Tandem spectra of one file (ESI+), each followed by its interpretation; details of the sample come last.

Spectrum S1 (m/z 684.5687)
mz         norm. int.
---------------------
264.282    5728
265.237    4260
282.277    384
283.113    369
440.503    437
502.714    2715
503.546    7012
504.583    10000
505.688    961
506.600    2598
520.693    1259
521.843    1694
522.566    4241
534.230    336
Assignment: Likely inorganic or metal-containing ion. (p = 0.65). tR 50.2 min.

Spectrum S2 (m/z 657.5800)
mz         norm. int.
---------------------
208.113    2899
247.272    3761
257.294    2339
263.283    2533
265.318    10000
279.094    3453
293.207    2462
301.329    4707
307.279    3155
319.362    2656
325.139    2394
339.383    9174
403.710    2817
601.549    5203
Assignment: Composition C43H77O4+; not identified further. A better scan would help confirm this. tR 51.6 min.

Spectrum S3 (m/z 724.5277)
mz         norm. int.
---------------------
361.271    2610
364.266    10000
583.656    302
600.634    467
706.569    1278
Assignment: Tentative composition C41H75NO7P+. A better scan would help confirm this. tR 54.1 min.

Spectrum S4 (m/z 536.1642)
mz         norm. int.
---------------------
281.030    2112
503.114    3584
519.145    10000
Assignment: Likely siloxane background ion. A better scan would help confirm this. (p = 0.93). tR 53.6 min.

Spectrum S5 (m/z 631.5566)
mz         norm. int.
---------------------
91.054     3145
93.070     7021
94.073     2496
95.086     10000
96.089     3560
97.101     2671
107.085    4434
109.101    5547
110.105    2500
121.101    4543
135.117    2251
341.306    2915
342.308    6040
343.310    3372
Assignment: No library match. No confident formula. Small ions: 135.117 C10H15+, 121.101 C9H13+, 109.101 C8H13+, 107.085 C8H11+, 97.101 C7H13+, 95.086 C7H11+, 93.070 C7H9+, 91.054 C7H7+. Possible markers: 91.054 (benzyl or tropylium). tR 49.9 min.

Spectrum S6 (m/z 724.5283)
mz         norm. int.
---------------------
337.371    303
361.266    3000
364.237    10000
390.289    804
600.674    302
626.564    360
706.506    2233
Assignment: Composition C41H75NO7P+; not identified further. Class: Glycerophospholipids. A better scan would help confirm this. (p = 0.98). tR 53.1 min.

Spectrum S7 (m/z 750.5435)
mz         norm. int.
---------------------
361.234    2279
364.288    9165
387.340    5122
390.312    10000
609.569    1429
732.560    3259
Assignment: Composition C43H77NO7P+; not identified further. Class: Glycerophospholipids. A better scan would help confirm this. (p = 0.97). tR 53.9 min.
Annotated peaks: 390.312 C21H45NO3P+

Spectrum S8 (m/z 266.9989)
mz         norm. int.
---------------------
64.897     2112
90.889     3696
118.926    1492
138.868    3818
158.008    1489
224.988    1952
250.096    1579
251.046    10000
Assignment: Likely inorganic or metal-containing ion. A better scan would help confirm this. (p = 0.78). tR 53.8 min.

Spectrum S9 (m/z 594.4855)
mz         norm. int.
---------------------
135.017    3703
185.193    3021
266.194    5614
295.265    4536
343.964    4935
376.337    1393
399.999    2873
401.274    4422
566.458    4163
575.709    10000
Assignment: Composition C32H69NO6P+; not identified further. A better scan would help confirm this. tR 49.0 min.

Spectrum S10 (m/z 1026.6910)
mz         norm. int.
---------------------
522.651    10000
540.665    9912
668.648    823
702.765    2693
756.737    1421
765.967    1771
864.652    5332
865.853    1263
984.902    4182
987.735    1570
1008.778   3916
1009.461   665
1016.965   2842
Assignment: Tentative composition C52H100NO18+. A better scan would help confirm this. Some main peaks are unassigned, so the spectrum may be mixed. tR 48.5 min.

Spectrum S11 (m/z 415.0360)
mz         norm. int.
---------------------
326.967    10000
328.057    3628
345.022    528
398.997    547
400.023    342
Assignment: Likely inorganic or metal-containing ion. A better scan would help confirm this. (p = 0.78). tR 53.7 min.

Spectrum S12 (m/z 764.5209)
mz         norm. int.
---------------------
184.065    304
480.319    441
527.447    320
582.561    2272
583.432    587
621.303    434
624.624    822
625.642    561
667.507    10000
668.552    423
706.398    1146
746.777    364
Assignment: Tentatively the lipid PE 38:6 (C43H74NO8P, [M+H]+). (p = 0.53). tR 49.1 min.
Annotated peaks: 582.561 C40H72NO+ (loss of C3H3O7P) | 667.507 C39H72O6P+ (loss of C4H3NO2)

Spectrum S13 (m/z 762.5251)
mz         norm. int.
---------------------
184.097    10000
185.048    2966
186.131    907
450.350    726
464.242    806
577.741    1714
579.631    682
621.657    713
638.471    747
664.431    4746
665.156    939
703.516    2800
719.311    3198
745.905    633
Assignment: Likely formula C40H76NO10P ([M+H]+, ion C40H77NO10P+). Class: Glycerophospholipids. A better scan would help confirm this. (p = 0.91). tR 50.6 min.
Annotated peaks: 184.097 C9H14NO3+ | 464.242 C21H39NO8P+ | 664.431 C37H63NO7P+ (loss of C3H14O3)

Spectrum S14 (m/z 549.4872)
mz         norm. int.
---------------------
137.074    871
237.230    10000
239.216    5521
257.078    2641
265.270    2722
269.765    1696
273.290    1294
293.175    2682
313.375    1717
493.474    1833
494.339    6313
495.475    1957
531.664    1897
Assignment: Composition C35H65O4+; not identified further. A better scan would help confirm this. tR 51.0 min.

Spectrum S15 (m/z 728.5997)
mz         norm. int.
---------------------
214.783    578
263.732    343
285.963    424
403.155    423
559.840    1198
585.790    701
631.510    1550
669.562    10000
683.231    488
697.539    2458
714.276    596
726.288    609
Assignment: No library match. Candidate ion formulas, none certain: C49H78NO3+ (47% of fragment height). tR 54.2 min.

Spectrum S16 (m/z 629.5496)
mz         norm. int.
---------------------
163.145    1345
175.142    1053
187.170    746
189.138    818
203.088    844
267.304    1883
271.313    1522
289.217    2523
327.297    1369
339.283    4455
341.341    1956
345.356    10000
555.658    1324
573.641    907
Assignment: Tentative composition C41H73O4+. tR 48.6 min.

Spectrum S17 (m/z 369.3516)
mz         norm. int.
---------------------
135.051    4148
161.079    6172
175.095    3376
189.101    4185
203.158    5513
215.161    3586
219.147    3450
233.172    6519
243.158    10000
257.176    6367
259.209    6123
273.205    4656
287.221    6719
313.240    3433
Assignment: Composition C27H45+; not identified further. A better scan would help confirm this. Some main peaks are unassigned, so the spectrum may be mixed. tR 49.1 min.

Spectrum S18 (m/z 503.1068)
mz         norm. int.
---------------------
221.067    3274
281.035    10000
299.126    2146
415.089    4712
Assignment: Likely siloxane background ion. A better scan would help confirm this. (p = 0.93). tR 53.7 min.

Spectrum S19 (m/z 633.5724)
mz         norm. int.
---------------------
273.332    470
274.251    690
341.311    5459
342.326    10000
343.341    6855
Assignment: Composition C41H75O4+; not identified further. What was isolated is the M+2 isotope of that ion. tR 52.0 min.

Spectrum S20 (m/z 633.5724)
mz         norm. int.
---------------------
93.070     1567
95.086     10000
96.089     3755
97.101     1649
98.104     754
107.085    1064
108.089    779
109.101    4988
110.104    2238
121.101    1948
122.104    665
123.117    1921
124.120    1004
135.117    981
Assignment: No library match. No confident formula. Small ions: 135.117 C10H15+, 123.117 C9H15+, 121.101 C9H13+, 109.101 C8H13+, 107.085 C8H11+, 97.101 C7H13+, 95.086 C7H11+, 93.070 C7H9+. tR 51.0 min.

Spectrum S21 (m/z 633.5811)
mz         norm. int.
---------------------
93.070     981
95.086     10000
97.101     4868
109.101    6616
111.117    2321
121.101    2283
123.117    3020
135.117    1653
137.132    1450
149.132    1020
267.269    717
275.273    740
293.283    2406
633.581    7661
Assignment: Tentative composition C41H77O4+. (p = 0.81). tR 53.3 min.
Annotated peaks: 93.070 C7H9+ | 95.086 C7H11+ | 97.101 C7H13+ | 109.101 C8H13+ | 111.117 C8H15+ | 121.101 C9H13+ | 123.117 C9H15+ | 135.117 C10H15+ | 137.132 C10H17+ | 149.132 C11H17+ | 267.269 C18H35O+ | 275.273 C20H35+ | 293.283 C20H37O+ | 633.581 C41H77O4+ precursor

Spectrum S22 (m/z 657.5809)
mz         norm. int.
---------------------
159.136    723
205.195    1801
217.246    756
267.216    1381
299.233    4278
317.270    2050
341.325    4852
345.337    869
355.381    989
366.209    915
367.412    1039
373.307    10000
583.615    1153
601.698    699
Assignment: Composition C43H77O4+; not identified further. A better scan would help confirm this. tR 52.6 min.

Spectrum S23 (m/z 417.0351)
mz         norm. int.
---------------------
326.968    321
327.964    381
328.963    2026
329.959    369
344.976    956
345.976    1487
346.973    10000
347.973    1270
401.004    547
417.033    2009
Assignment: Likely inorganic or metal-containing ion. (p = 0.80). tR 53.8 min.

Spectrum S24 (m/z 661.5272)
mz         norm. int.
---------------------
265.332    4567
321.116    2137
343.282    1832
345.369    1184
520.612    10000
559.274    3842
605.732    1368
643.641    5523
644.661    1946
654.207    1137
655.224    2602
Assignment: Composition C36H74N2O6P+; not identified further. A better scan would help confirm this. tR 49.2 min.

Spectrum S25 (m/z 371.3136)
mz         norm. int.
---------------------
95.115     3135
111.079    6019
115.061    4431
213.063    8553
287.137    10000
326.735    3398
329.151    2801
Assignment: Composition C22H43O4+; not identified further. A better scan would help confirm this. tR 52.3 min.

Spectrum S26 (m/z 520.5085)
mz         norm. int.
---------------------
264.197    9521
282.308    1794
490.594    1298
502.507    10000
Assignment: Composition C34H66NO2+; not identified further. A better scan would help confirm this. Some main peaks are unassigned, so the spectrum may be mixed. tR 50.1 min.

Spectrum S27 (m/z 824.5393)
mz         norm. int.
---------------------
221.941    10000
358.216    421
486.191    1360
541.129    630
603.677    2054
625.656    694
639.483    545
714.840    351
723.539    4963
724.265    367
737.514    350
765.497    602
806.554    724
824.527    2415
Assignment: Likely formula C43H80NO10P ([M+Na]+, ion C43H80NNaO10P+). Class: Glycerophospholipids. A better scan would help confirm this. (p = 0.90). tR 49.1 min.
Annotated peaks: 221.941 C2H2NNaO8P+ | 358.216 C25H28NO+
Candidates for C43H80NO10P [M+Na]+, with the chance of each: CCCCCCCCC=CCCCCCCCC(=O)OCC(COP(=O)(O)OCC(N)C(=O)OC)OC(=O)CCCCCCCC=CCCCCCCCC (0.21) | CCCCCCCCC=CCCCCCCCC(=O)OCC(COP(=O)(O)OCCNCC(=O)O)OC(=O)CCCCCCCC=CCCCCCCCC (in silico) (0.04) | not listed (0.75)

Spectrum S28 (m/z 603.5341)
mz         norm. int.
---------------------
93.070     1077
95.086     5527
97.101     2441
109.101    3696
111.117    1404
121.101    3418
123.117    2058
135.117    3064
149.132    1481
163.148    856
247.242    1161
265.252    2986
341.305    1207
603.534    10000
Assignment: Likely formula C39H72O5 ([M+H-H2O]+, ion C39H71O4+). Class: Glycerolipids. (p = 0.90). tR 48.3 min.
Annotated peaks: 93.070 C7H9+ | 95.086 C7H11+ | 97.101 C7H13+ | 109.101 C8H13+ | 111.117 C8H15+ | 121.101 C9H13+ | 123.117 C9H15+ | 135.117 C10H15+ | 149.132 C11H17+ | 163.148 C12H19+ | 247.242 C18H31+ | 265.252 C18H33O+ | 341.305 C21H41O3+ | 603.534 C39H71O4+ precursor

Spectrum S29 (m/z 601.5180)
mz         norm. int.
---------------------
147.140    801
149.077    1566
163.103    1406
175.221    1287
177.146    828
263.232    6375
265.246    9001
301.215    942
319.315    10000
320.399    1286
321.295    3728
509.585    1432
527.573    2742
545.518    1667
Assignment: Tentative composition C39H69O4+. tR 52.5 min.

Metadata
Source: Homo sapiens
Acquired on: LTQ Orbitrap Velos
Preparation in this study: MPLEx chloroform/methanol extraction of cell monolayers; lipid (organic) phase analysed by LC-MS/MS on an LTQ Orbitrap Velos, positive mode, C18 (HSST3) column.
Sample metadata: extract: MPLEx chloroform/methanol, organic phase (lipids); time: 36 h; material: cultured lung cells, lipid extract; method: lipidomics LC-MS/MS, positive mode, C18 column, LTQ Orbitrap Velos; strain: Calu-3; treatment: pandemic H1N1 influenza virus (Cal04)
Project: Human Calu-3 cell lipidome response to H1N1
